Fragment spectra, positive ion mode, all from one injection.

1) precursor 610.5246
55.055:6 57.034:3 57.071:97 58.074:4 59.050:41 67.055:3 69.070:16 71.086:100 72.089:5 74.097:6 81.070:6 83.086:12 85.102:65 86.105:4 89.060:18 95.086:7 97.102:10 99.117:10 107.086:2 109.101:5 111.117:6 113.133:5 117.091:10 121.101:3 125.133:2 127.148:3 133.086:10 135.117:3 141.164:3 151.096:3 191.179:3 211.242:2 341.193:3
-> C33H72NO8+; most likely C33H68O8 as [M+NH4]+. No structure assigned. (p = 0.92). tR 11.2 min.
Candidates for C33H68O8 [M+NH4]+, with the chance of each: 0.09 CCCCCCCCCCCCOCC(C)OCC(C)OCC(C)OCC(C)OCC(C)OCC(C)OCC(C)O (in silico) | 0.05 CCCCCCCCCCCCCCCOCC(C)OCC(C)OCC(C)OCC(C)OCCOCCOCCO | 0.86 something else
Peak formulas, by exact mass: 55.055: C4H7+ | 57.071: C4H9+ | 59.050: C3H7O+ | 69.070: C5H9+ | 71.086: C5H11+ | 81.070: C6H9+ | 83.086: C6H11+ | 85.102: C6H13+ | 95.086: C7H11+ | 97.102: C7H13+ | 99.117: C7H15+ | 109.101: C8H13+ | 111.117: C8H15+ | 113.133: C8H17+ | 117.091: C6H13O2+

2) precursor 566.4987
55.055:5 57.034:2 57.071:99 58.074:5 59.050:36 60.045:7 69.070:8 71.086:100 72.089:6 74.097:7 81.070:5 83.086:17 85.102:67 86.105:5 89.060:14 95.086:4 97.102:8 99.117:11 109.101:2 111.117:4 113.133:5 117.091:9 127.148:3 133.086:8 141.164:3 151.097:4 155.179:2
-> C31H68NO7+; most likely C31H64O7 as [M+NH4]+. No structure assigned. (p = 0.81). tR 11.2 min.
Candidates for C31H64O7 [M+NH4]+, with the chance of each: 0.11 CCCCCCCCCCCCCCCOCC(C)OCC(C)OCC(C)OCC(C)OCCOCCO | 0.07 CCCCCCCCCCCCCCCCOCC(C)OCC(C)OCC(C)OCCOCCOCCO (in silico) | 0.05 CCCCCCCCCCCCCOCC(C)OCC(C)OCC(C)OCC(C)OCC(C)OCC(C)O (in silico) | 0.77 something else
Peak formulas, by exact mass: 55.055: C4H7+ | 57.071: C4H9+ | 59.050: C3H7O+ | 69.070: C5H9+ | 71.086: C5H11+ | 81.070: C6H9+ | 83.086: C6H11+ | 85.102: C6H13+ | 95.086: C7H11+ | 97.102: C7H13+ | 99.117: C7H15+ | 111.117: C8H15+ | 113.133: C8H17+ | 117.091: C6H13O2+ | 151.097: C6H15O4+

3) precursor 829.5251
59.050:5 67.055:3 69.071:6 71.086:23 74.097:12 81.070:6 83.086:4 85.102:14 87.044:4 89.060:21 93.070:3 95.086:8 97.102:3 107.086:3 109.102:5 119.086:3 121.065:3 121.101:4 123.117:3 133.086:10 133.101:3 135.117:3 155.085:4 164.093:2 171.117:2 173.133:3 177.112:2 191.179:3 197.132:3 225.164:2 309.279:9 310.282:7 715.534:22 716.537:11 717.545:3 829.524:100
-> By mass alone: 164.093 C7H10N5+, 121.065 C8H9O+, 119.086 C9H11+, 109.102 C8H13+, 107.086 C8H11+, 95.086 C7H11+, 93.070 C7H9+, 89.060 C4H9O2+, 87.044 C4H7O2+, 85.102 C6H13+, 81.070 C6H9+. Possible markers: 89.060 (polyethylene glycol unit). tR 11.2 min.

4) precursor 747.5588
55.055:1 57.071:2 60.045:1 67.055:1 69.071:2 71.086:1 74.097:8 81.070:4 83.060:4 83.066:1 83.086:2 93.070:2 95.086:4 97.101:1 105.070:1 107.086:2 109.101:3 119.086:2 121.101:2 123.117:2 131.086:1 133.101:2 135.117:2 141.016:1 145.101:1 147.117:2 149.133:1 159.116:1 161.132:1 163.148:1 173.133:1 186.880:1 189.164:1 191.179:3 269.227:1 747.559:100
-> C39H80NaO11+; most likely C39H80O11 as [M+Na]+. No structure assigned. Another ion of the same compound would help confirm this. (p = 0.77). tR 11.1 min.
Peak formulas, by exact mass: 55.055: C4H7+ | 57.071: C4H9+ | 67.055: C5H7+ | 69.071: C5H9+ | 71.086: C5H11+ | 81.070: C6H9+ | 83.086: C6H11+ | 93.070: C7H9+ | 95.086: C7H11+ | 97.101: C7H13+ | 105.070: C8H9+ | 107.086: C8H11+ | 109.101: C8H13+ | 119.086: C9H11+ | 149.133: C11H17+ | 161.132: C12H17+ | 163.148: C12H19+ | 189.164: C14H21+ | 191.179: C14H23+ | 269.227: C20H29+ | 747.559: C39H80NaO11+ (precursor)

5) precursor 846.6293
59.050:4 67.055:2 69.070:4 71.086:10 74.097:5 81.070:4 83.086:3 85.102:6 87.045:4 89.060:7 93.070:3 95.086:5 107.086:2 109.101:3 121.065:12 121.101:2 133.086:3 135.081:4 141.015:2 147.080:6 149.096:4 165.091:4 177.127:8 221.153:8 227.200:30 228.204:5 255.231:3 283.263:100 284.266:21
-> Tentatively CCCCCCCCCCCC(=O)OCCOCCOCCOCCOCCOCCOCCOCCOCCOCCOc1ccc(CCCCCCCC)cc1 or a related isomer (C46H84O12, [M+NH4]+). This scan alone may not settle the call. (p = 0.66). tR 11.2 min.
Candidates for C46H84O12 [M+NH4]+, with the chance of each: 0.66 CCCCCCCCCCCC(=O)OCCOCCOCCOCCOCCOCCOCCOCCOCCOCCOc1ccc(CCCCCCCC)cc1 | 0.34 something else
Peak formulas, by exact mass: 71.086: C5H11+ | 81.070: C6H9+ | 85.102: C6H13+ | 95.086: C7H11+ | 121.065: C8H9O+ | 147.080: C10H11O+ | 177.127: C12H17O+ | 221.153: C14H21O2+ | 227.200: C14H27O2+ | 283.263: C18H35O2+

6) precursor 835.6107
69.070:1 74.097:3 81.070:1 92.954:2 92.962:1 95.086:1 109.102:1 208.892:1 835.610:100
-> Composition C43H88NaO13+; not identified further. Another ion of the same compound would help confirm this. tR 11.1 min.

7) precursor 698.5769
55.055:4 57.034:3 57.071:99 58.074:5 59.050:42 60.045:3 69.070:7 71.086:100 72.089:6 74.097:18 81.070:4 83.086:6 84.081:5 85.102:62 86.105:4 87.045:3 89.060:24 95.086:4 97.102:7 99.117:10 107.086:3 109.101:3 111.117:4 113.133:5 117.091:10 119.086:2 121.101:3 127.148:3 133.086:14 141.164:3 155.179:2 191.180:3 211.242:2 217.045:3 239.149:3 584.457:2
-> Tentatively CCCCCCCCCCCCCCOCC(C)OCC(C)OCC(C)OCC(C)OCC(C)OCCOCCOCCOCCO or a related isomer (C37H76O10, [M+NH4]+). (p = 0.52). tR 11.1 min.
Peak formulas, by exact mass: 57.071: C4H9+ | 59.050: C3H7O+ | 69.070: C5H9+ | 71.086: C5H11+ | 81.070: C6H9+ | 83.086: C6H11+ | 85.102: C6H13+ | 95.086: C7H11+ | 97.102: C7H13+ | 99.117: C7H15+ | 111.117: C8H15+ | 113.133: C8H17+ | 117.091: C6H13O2+

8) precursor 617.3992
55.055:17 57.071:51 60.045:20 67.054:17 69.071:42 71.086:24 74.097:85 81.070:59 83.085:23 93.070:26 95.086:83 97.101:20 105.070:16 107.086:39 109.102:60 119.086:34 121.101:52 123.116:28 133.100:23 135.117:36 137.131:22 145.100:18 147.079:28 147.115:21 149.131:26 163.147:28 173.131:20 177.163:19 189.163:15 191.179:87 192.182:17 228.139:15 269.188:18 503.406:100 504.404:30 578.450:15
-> By mass alone: 119.086 C9H11+, 109.102 C8H13+, 107.086 C8H11+, 105.070 C8H9+, 97.101 C7H13+, 95.086 C7H11+, 93.070 C7H9+, 83.085 C6H11+, 81.070 C6H9+, 74.097 C4H12N+, 71.086 C5H11+, 67.054 C5H7+, 60.045 C2H6NO+, 55.055 C4H7+. tR 11.2 min.

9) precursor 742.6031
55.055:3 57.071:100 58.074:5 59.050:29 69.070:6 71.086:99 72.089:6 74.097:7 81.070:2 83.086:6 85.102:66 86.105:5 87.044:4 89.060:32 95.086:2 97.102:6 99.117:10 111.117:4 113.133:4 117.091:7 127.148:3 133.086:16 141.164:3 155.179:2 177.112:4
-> C39H84NO11+; most likely C39H80O11 as [M+NH4]+. No structure assigned. (p = 0.86). tR 11.2 min.
Candidates for C39H80O11 [M+NH4]+, with the chance of each: 0.05 CCCCCCCCCCCCOCCOCCOCCOCCOCCOCCOCCOCCOCCOCCOCCCCCCC | 0.05 CCCCCCCCCCCCOCCOCCOCCOCC(C)OCC(C)OCC(C)OCC(C)OCC(C)OCC(C)OCC(C)O (in silico) | 0.03 CCCCCCCCCCCCOCC(C)OCC(C)OCC(C)OCC(C)OCC(C)OCC(C)OCC(C)OCCOCCOCCO (in silico) | 0.87 something else
Peak formulas, by exact mass: 57.071: C4H9+ | 59.050: C3H7O+ | 69.070: C5H9+ | 71.086: C5H11+ | 83.086: C6H11+ | 85.102: C6H13+ | 97.102: C7H13+ | 99.117: C7H15+ | 113.133: C8H17+ | 117.091: C6H13O2+

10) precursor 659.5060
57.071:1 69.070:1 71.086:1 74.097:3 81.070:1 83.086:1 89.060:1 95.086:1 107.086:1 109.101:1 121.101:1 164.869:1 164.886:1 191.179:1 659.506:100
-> C35H72NaO9+; most likely C35H72O9 as [M+Na]+. No structure assigned. Another ion of the same compound would help confirm this. (p = 0.77). tR 11.1 min.
Peak formulas, by exact mass: 57.071: C4H9+ | 69.070: C5H9+ | 71.086: C5H11+ | 81.070: C6H9+ | 83.086: C6H11+ | 95.086: C7H11+ | 107.086: C8H11+ | 109.101: C8H13+ | 191.179: C14H23+ | 659.506: C35H72NaO9+ (precursor)

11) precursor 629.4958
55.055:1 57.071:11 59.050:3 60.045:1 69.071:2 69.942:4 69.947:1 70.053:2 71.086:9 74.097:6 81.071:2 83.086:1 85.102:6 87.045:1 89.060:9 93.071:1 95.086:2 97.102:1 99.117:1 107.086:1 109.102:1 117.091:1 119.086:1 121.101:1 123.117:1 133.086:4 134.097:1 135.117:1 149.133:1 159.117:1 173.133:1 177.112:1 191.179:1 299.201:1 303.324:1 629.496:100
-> By mass alone: 149.133 C11H17+, 119.086 C9H11+, 117.091 C6H13O2+, 109.102 C8H13+, 107.086 C8H11+, 99.117 C7H15+, 97.102 C7H13+, 95.086 C7H11+, 89.060 C4H9O2+, 87.045 C4H7O2+, 85.102 C6H13+. Possible markers: 89.060 (polyethylene glycol unit). tR 11.3 min.

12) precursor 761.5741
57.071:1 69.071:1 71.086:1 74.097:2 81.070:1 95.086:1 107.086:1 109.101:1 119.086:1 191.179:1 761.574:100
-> C40H82NaO11+; most likely C40H82O11 as [M+Na]+. No structure assigned. Another ion of the same compound would help confirm this. (p = 0.88). tR 11.2 min.
Peak formulas, by exact mass: 57.071: C4H9+ | 69.071: C5H9+ | 71.086: C5H11+ | 81.070: C6H9+ | 95.086: C7H11+ | 107.086: C8H11+ | 109.101: C8H13+ | 119.086: C9H11+ | 191.179: C14H23+ | 761.574: C40H82NaO11+ (precursor)

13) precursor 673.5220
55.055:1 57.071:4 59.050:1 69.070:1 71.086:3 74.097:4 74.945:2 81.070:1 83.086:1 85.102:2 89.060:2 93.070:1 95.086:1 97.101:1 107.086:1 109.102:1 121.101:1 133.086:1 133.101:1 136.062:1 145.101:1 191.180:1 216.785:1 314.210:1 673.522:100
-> C36H74NaO9+; most likely C36H74O9 as [M+Na]+. No structure assigned. Another ion of the same compound would help confirm this. (p = 0.88). tR 11.3 min.
Peak formulas, by exact mass: 55.055: C4H7+ | 57.071: C4H9+ | 59.050: C3H7O+ | 69.070: C5H9+ | 71.086: C5H11+ | 81.070: C6H9+ | 83.086: C6H11+ | 85.102: C6H13+ | 93.070: C7H9+ | 95.086: C7H11+ | 97.101: C7H13+ | 107.086: C8H11+ | 109.102: C8H13+ | 191.180: C14H23+ | 673.522: C36H74NaO9+ (precursor)

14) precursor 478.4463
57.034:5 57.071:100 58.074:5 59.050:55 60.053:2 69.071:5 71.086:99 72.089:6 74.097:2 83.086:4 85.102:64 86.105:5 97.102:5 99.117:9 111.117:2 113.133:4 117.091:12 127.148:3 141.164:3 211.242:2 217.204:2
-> By mass alone: 117.091 C6H13O2+, 99.117 C7H15+, 85.102 C6H13+. tR 11.3 min.

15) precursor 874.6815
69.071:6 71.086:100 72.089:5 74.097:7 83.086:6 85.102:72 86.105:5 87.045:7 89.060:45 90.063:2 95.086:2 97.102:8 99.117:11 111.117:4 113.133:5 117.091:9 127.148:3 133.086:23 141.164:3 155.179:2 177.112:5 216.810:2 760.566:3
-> C45H96NO14+; most likely C45H92O14 as [M+NH4]+. No structure assigned. Class: Organooxygen compounds. (p = 0.79). tR 11.1 min.
Peak formulas, by exact mass: 69.071: C5H9+ | 71.086: C5H11+ | 83.086: C6H11+ | 85.102: C6H13+ | 87.045: C4H7O2+ | 89.060: C4H9O2+ | 97.102: C7H13+ | 99.117: C7H15+ | 113.133: C8H17+ | 117.091: C6H13O2+ | 177.112: C8H17O4+

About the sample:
Source given for the study: environmental samples
Instrument: Q Exactive HF
Preparation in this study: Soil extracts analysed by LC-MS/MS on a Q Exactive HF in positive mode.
This injection: setting: forest; method: positive mode LC-MS/MS, Q Exactive HF; material: forest soil
Project: Tuebingen Forest Soil Meta-Metabolome
Keywords: Soil, Meta-Metabolome
